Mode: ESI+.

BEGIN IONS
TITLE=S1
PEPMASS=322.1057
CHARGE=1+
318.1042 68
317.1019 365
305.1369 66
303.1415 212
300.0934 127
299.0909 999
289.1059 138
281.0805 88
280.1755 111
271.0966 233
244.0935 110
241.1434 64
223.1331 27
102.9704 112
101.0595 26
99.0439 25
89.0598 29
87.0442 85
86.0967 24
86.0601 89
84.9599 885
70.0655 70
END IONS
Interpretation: Likely calcium adduct ion: CaC13H20N3O4+. It comes off at 1.5 min.

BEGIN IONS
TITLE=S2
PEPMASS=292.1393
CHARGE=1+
292.1395 191 C12H22NO7+ (precursor)
287.7648 45
267.9908 83
249.9797 62
247.1366 74
247.0134 156
246.1337 999 C11H20NO5+ loss of CH2O2
246.1106 65
239.9914 47
239.0908 50 C12H15O5+ loss of 2 H2O + NH3
229.0020 183
228.1237 63 C11H18NO4+ loss of CH2O2 + H2O
226.0012 41
224.0019 54
214.9642 45
205.9901 85
139.0390 44 C7H7O3+
130.0863 381 C6H12NO2+
102.0911 200 C5H12NO+
95.0851 44 C7H11+
84.0809 648 C5H10N+
73.0285 55 C3H5O2+
END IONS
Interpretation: Best ion formula, uncertain: C12H22NO7+. It comes off at 0.8 min.

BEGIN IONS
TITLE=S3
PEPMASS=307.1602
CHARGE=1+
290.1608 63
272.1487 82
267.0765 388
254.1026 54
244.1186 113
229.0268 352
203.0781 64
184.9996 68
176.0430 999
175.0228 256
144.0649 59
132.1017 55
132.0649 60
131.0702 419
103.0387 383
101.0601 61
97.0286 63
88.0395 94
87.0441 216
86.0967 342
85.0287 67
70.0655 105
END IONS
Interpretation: Low-mass fragments fit 144.0649 C6H10NO3+, 132.0649 C5H10NO3+, 103.0387 C4H7O3+, 101.0601 C5H9O2+, 97.0286 C5H5O2+, 88.0395 C3H6NO2+, 87.0441 C4H7O2+, 86.0967 C5H12N+, 85.0287 C4H5O2+, 70.0655 C4H8N+. Often a marker: 86.0967 (leucine or isoleucine immonium); isomers are possible. It comes off at 0.5 min.

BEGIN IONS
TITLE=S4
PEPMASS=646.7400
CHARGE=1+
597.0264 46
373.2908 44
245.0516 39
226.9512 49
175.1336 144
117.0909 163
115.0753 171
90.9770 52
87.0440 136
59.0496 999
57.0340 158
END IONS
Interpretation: Low-mass fragments fit 87.0440 C4H7O2+, 59.0496 C3H7O+, 57.0340 C3H5O+. It comes off at 6.9 min.

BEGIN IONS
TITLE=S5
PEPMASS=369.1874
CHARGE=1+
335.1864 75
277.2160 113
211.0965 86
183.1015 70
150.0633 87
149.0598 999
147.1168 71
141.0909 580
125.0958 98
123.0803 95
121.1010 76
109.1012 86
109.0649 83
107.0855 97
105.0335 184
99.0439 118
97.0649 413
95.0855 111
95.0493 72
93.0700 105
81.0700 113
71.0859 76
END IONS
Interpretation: Low-mass fragments fit 147.1168 C11H15+, 121.1010 C9H13+, 109.1012 C8H13+, 109.0649 C7H9O+, 107.0855 C8H11+, 95.0855 C7H11+, 95.0493 C6H7O+, 93.0700 C7H9+, 81.0700 C6H9+, 71.0859 C5H11+. Candidate ion formulas, none certain: C14H29N2O9+ 0.18. It comes off at 2.8 min.

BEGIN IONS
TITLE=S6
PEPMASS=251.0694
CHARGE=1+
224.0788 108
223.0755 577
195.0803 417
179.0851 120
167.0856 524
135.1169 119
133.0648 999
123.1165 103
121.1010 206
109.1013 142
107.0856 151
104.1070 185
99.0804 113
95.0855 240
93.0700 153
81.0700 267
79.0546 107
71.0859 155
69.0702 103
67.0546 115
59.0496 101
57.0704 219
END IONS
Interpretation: Ion C16H11O3+, likely [M+H]+ of C16H10O3; structure open. It comes off at 4.1 min.

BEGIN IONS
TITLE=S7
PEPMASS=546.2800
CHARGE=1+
362.2772 271
361.2738 999 C23H37O3+
203.1795 228 C15H23+
157.1012 122 C12H13+
133.1011 258 C10H13+
131.0855 181 C10H11+
129.0546 212 C6H9O3+
121.1012 210 C9H13+
119.0855 358 C9H11+
117.0698 145 C9H9+
109.1012 122 C8H13+
107.0855 235 C8H11+
105.0698 272 C8H9+
95.0855 384 C7H11+
93.0699 364 C7H9+
91.0542 377 C7H7+
88.0394 175 C3H6NO2+
81.0700 381 C6H9+
79.0544 301 C6H7+
69.0702 178 C5H9+
67.0546 376 C5H7+
57.0340 121 C3H5O+
END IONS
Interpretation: A weak lead: LPS 20:4, C26H44NO9P, [M+H]+. It comes off at 3.8 min.

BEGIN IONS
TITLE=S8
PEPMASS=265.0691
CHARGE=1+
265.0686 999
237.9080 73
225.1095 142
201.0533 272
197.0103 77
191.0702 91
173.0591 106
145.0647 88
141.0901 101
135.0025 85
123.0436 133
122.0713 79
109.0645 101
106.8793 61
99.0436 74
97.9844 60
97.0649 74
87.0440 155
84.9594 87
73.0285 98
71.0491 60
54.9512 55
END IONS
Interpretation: Best ion formula, uncertain: C13H13O6+. A better scan would help confirm this. It comes off at 1.3 min.

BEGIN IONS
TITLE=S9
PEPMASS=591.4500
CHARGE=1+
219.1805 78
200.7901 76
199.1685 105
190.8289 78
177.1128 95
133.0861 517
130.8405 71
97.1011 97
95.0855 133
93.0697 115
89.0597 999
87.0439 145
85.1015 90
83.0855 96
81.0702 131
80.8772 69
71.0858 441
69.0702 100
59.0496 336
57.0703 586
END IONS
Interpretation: Low-mass fragments fit 133.0861 C6H13O3+, 97.1011 C7H13+, 95.0855 C7H11+, 93.0697 C7H9+, 89.0597 C4H9O2+, 87.0439 C4H7O2+, 85.1015 C6H13+, 83.0855 C6H11+, 81.0702 C6H9+, 71.0858 C5H11+, 69.0702 C5H9+, 59.0496 C3H7O+, 57.0703 C4H9+. Often a marker: 133.0861 (polyethylene glycol unit), 89.0597 (polyethylene glycol unit); isomers are possible. Candidate ion formulas, none certain: C32H63O9+ 0.10. It comes off at 5.9 min.

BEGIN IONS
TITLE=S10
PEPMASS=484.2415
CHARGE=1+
484.2406 397 C21H34N5O8+ (precursor)
370.1802 115
369.1771 709 C16H25N4O6+
351.1658 386 C16H23N4O5+
286.1400 147 C12H20N3O5+
267.0772 176
241.1386 54
240.1343 498 C11H18N3O3+
228.1058 54
227.1027 537 C10H15N2O4+
222.1237 380 C11H16N3O2+
209.0910 89
205.0969 101 C11H13N2O2+
195.1125 227 C10H15N2O2+
140.0681 54
139.0869 98 C7H11N2O+
129.1022 999 C6H13N2O+
116.0705 582 C5H10NO2+
102.0549 125 C4H8NO2+
84.0809 325 C5H10N+
84.0446 147 C4H6NO+
70.0655 138 C4H8N+
END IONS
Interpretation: Ion C21H34N5O8+, likely [M+H]+ of C21H33N5O8; structure open. It comes off at 0.6 min.
Ranked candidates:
- NCCCCC(NC(=O)C1CCC(=O)N1)C(=O)NC(CCC(=O)O)C(=O)N1CCCC1C(=O)O as [M+H]+ (in silico): 0.07
- NCCCCC(NC(=O)C(N)CCC(=O)O)C(=O)NC(CCC(=O)O)C(=O)N1CCCC1C(=O)O as [M+H-H2O]+ (in silico): 0.05
- none of these: 0.88

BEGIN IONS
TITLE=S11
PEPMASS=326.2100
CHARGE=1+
326.2079 116 C16H28N3O4+ (precursor)
298.0566 21
280.1172 25
214.1264 125
213.1234 999 C10H17N2O3+
212.1477 19
211.1440 286 C11H19N2O2+
195.0748 50
184.1531 19
183.1493 230 C10H19N2O+
177.1126 28
166.0863 51 C9H12NO2+
133.0860 277
126.0547 23
120.0811 47 C8H10N+
116.0707 165 C5H10NO2+
98.0601 68 C5H8NO+
89.0598 415
87.0442 83 C4H7O2+
86.0965 200 C5H12N+
71.0688 46
70.0655 713 C4H8N+
END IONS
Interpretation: Ion C16H28N3O4+, likely [M+H]+ of C16H27N3O4; structure open. It comes off at 0.7 min.
Ranked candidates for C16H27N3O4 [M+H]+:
- Ile-Pro-Pro, CCC(C)C(N)C(=O)N1CCCC1C(=O)N1CCCC1C(=O)O: 0.18
- Leu-Pro-Pro, CC(C)CC(N)C(=O)N1CCCC1C(=O)N1CCCC1C(=O)O: 0.11
- none of these: 0.71

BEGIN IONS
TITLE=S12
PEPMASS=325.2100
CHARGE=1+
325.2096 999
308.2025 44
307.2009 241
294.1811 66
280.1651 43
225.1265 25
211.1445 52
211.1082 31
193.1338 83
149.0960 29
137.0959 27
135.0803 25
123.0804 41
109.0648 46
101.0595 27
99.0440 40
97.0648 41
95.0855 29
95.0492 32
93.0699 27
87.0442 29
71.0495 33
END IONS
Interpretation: Precursor loses H2O to 307.2009. Low-mass fragments fit 95.0855 C7H11+, 93.0699 C7H9+, 87.0442 C4H7O2+, 71.0495 C4H7O+. Candidate ion formulas, none certain: C15H30N2NaO4+ 0.28. It comes off at 2.2 min.

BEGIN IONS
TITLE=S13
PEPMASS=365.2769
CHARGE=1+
365.2771 999 C19H38N2NaO3+ (precursor)
308.2744 111
307.2710 503 C17H36N2NaO+ loss of C2H2O2
263.2173 69
262.2137 423 C15H29NNaO+
241.2367 48
240.2321 258 C15H30NO+
165.0909 52 C10H13O2+
163.0755 55 C10H11O2+
149.0597 146 C9H9O2+
126.0525 533 C4H9NNaO2+
119.0489 46 C8H7O+
109.1012 72 C8H13+
109.0646 45 C7H9O+
105.0333 52 C7H5O+
99.0805 52 C6H11O+
99.0441 140 C5H7O2+
95.0855 94 C7H11+
93.0699 51 C7H9+
83.0857 46 C6H11+
81.0700 73 C6H9+
57.0340 83 C3H5O+
END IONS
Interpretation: Likely Lauramidopropyl betaine, CCCCCCCCCCCC(=O)NCCC[N+](C)(C)CC(=O)[O-] or a close isomer (C19H38N2O3, [M+Na]+). It comes off at 3.3 min.
Ranked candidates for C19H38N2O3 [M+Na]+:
- Lauramidopropyl betaine, CCCCCCCCCCCC(=O)NCCC[N+](C)(C)CC(=O)[O-]: 0.81
- none of these: 0.19

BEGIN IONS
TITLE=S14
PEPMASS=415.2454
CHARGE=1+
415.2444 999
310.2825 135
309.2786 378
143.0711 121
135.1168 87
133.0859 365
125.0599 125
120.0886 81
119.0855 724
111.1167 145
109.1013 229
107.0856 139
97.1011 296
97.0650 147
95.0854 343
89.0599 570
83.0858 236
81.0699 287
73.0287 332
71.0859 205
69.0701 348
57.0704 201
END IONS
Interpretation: Low-mass fragments fit 143.0711 C7H11O3+, 135.1168 C10H15+, 125.0599 C7H9O2+, 119.0855 C9H11+, 111.1167 C8H15+, 109.1013 C8H13+, 107.0856 C8H11+, 97.1011 C7H13+, 97.0650 C6H9O+, 95.0854 C7H11+, 89.0599 C4H9O2+, 83.0858 C6H11+, 81.0699 C6H9+, 73.0287 C3H5O2+, 71.0859 C5H11+, 69.0701 C5H9+, 57.0704 C4H9+. Often a marker: 89.0599 (polyethylene glycol unit); isomers are possible. It comes off at 5.3 min.

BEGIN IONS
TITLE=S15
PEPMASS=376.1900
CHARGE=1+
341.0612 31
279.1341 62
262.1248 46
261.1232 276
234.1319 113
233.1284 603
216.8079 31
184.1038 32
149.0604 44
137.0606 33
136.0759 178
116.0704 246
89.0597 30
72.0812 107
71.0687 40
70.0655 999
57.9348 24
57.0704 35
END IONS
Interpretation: Low-mass fragments fit 136.0759 C8H10NO+, 116.0704 C5H10NO2+, 72.0812 C4H10N+, 70.0655 C4H8N+. Often a marker: 136.0759 (tyrosine immonium), 70.0655 (proline immonium); isomers are possible. Candidate ion formulas, none certain: C16H30N3O5S+ 0.20. It comes off at 1.3 min.

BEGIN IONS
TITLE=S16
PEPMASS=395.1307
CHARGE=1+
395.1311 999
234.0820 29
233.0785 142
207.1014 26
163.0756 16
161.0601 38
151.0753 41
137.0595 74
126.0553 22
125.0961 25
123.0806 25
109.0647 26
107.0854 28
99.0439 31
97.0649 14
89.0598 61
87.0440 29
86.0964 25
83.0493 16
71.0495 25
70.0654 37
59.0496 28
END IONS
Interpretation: Precursor loses C6H10O5 to 233.0785. Low-mass fragments fit 126.0553 C6H8NO2+, 123.0806 C8H11O+, 107.0854 C8H11+, 97.0649 C6H9O+, 89.0598 C4H9O2+, 87.0440 C4H7O2+, 86.0964 C5H12N+, 83.0493 C5H7O+, 71.0495 C4H7O+, 70.0654 C4H8N+, 59.0496 C3H7O+. Often a marker: 89.0598 (polyethylene glycol unit), 86.0964 (leucine or isoleucine immonium), 70.0654 (proline immonium); isomers are possible. It comes off at 2.2 min.

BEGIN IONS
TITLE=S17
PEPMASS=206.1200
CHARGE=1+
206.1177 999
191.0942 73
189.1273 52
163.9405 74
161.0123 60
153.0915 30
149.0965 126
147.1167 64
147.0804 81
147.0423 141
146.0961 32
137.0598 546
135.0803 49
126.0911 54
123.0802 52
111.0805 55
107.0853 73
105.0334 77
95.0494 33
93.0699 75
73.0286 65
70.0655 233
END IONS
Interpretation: Low-mass fragments fit 73.0286 C3H5O2+, 70.0655 C4H8N+. Often a marker: 70.0655 (proline immonium); isomers are possible. It comes off at 1.4 min.

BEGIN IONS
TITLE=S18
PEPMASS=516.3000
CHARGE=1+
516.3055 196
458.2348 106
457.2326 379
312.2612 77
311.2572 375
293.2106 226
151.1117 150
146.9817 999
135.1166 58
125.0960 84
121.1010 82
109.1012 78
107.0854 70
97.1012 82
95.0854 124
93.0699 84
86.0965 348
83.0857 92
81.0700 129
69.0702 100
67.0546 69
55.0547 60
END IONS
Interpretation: Best ion formula, uncertain: C26H46NO7S+. This spectrum alone may not be enough to confirm it. It comes off at 3.7 min.

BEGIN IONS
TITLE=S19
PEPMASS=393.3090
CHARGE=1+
393.3072 999 C21H42N2NaO3+ (precursor)
335.3029 544 C19H40N2NaO+ loss of C2H2O2
290.2448 415 C17H33NNaO+
268.2637 249 C17H34NO+
245.1378 231
227.1276 195
187.1328 498 C10H19O3+
163.0744 316
150.0270 222
149.0235 365
126.0525 654 C4H9NNaO2+
125.0961 370 C8H13O+
111.1169 210 C8H15+
109.1011 205 C8H13+
97.1012 322 C7H13+
95.0854 328 C7H11+
89.0598 394
83.0856 269 C6H11+
81.0700 251 C6H9+
71.0858 210 C5H11+
69.0702 369 C5H9+
57.0704 281 C4H9+
END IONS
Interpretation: Likely Myristamidopropyl betaine, CCCCCCCCCCCCCC(=O)NCCC[N+](C)(C)CC(=O)[O-] or a close isomer (C21H42N2O3, [M+Na]+). Another ion of the same compound would help confirm this. It comes off at 3.6 min.

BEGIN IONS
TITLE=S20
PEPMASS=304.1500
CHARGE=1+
285.1450 95
276.0747 70
267.1319 69
229.1184 187 C10H17N2O4+ loss of C2H5NO2
225.1236 324 C11H17N2O3+ loss of CH5NO3
203.1103 98
202.1268 70
201.1236 999 C9H17N2O3+
156.1019 62 C8H14NO2+
151.0392 534 C8H7O3+
147.0439 81 C9H7O2+
139.0388 81 C7H7O3+
123.0441 258 C7H7O2+
111.1169 166 C8H15+
105.0694 79 C8H9+
97.0649 63 C6H9O+
89.0235 198 C3H5O3+
88.0395 81 C3H6NO2+
86.0965 834 C5H12N+
84.0444 66 C4H6NO+
72.0813 66 C4H10N+
70.0654 74 C4H8N+
END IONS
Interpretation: Best ion formula, uncertain: C12H22N3O6+. It comes off at 0.6 min.
Ranked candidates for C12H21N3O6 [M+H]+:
- Asp-Leu-Gly, CC(C)CC(NC(=O)C(N)CC(=O)O)C(=O)NCC(=O)O: 0.14
- Asp-Ile-Gly, CCC(C)C(NC(=O)C(N)CC(=O)O)C(=O)NCC(=O)O: 0.09
- Ile-Asp-Gly, CCC(C)C(N)C(=O)NC(CC(=O)O)C(=O)NCC(=O)O: 0.07
- none of these: 0.70

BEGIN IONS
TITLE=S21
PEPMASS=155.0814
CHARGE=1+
155.0815 999 C7H11N2O2+ (precursor)
137.1075 25
131.9740 40
130.9818 67
127.0866 149 C6H11N2O+ loss of CO
114.0549 16 C5H8NO2+ loss of C2H3N
113.9637 121
112.0869 17
110.0602 16 C6H8NO+ loss of CH3NO
109.1012 19
99.0917 36 C5H11N2+ loss of C2O2
98.0601 21 C5H8NO+ loss of C2H3NO
97.0649 19 C6H9O+ loss of CH2N2O
96.0809 17 C6H10N+ loss of CHNO2
95.0492 16 C6H7O+ loss of CH4N2O
90.9477 20
82.0653 51 C5H8N+ loss of C2H3NO2
81.0700 17 C6H9+ loss of CH2N2O2
72.9374 53
70.0655 180 C4H8N+ loss of C3H3NO2
67.0546 27 C5H7+ loss of C2H4N2O2
58.0656 16 C3H8N+ loss of C4H3NO2
END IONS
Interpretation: Likely Cyclo-prolylglycine, O=C1NCC(=O)N2CCCC12 or a close isomer (C7H10N2O2, [M+H]+). Likely class: Carboxylic acids and derivatives. It comes off at 0.5 min.
Ranked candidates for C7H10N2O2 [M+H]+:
- Cyclo-prolylglycine, O=C1NCC(=O)N2CCCC12: 0.84
- none of these: 0.16

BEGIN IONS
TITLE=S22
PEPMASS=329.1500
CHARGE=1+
310.1281 69
292.1180 35
283.1752 58
264.1225 15
244.0969 34
213.0870 32
187.1077 35
185.0920 90 C8H13N2O3+
166.0859 16
140.0703 139 C7H10NO2+
133.0860 72
132.0803 17
120.0808 18
117.0739 66
116.0706 999 C5H10NO2+
98.9844 17
89.0599 122
86.0964 16
84.0444 32
74.0602 60 C3H8NO+
73.0287 45 C3H5O2+
70.0655 220 C4H8N+
END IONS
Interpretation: Best ion formula, uncertain: C18H21N2O4+. It comes off at 0.7 min.

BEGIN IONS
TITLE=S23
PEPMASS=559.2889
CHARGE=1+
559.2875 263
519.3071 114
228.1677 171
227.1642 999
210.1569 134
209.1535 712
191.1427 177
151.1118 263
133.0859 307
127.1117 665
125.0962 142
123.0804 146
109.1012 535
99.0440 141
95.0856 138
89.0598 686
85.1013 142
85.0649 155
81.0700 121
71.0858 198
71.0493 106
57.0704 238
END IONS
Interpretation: Low-mass fragments fit 109.1012 C8H13+, 95.0856 C7H11+, 89.0598 C4H9O2+, 85.1013 C6H13+, 81.0700 C6H9+, 71.0858 C5H11+, 71.0493 C4H7O+, 57.0704 C4H9+. Often a marker: 89.0598 (polyethylene glycol unit); isomers are possible. Candidate ion formulas, none certain: C31H43O9+ 0.44. It comes off at 5.3 min.

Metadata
Organism: Homo sapiens
MS platform: Q Exactive
Material: oral cavity swab
Extract: ethanol-water (9:1)
Method: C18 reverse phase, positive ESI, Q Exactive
Time: day 14
